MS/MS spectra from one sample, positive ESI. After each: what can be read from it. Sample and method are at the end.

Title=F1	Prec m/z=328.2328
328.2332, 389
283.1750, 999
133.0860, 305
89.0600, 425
Tentatively CCOCCOCCOCCOCCOCCOCCO (C14H30O7, [M+NH4]+). Likely class: Organooxygen compounds.
Chance of each structure for C14H30O7 [M+NH4]+: CCOCCOCCOCCOCCOCCOCCO (0.62) | other (0.38)
Fragment ions: 328.2332 = precursor | 283.1750 = C12H27O7+ (C2H7N lost) | 133.0860 = C6H13O3+ | 89.0600 = C4H9O2+

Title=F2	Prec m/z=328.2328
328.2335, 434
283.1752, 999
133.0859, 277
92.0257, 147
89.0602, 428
Tentatively CCOCCOCCOCCOCCOCCOCCO (C14H30O7, [M+NH4]+). Likely class: Organooxygen compounds. This scan alone may not settle the call.
Chance of each structure for C14H30O7 [M+NH4]+: CCOCCOCCOCCOCCOCCOCCO (0.57) | other (0.43)
Fragment ions: 328.2335 = precursor | 283.1752 = C12H27O7+ (C2H7N lost) | 133.0859 = C6H13O3+ | 92.0257 = C6H4O+• | 89.0602 = C4H9O2+

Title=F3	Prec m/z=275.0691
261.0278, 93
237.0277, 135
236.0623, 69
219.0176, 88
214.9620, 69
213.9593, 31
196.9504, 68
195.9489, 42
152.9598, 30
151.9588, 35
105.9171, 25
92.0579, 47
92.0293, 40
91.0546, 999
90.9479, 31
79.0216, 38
Fragments with one fitting formula: 91.0546 C7H7+. Possible markers: 91.0546 (benzyl or tropylium). Candidate ion formulas, none certain: C10H15N2O5S+ (score 0.14, explains 40%). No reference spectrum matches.
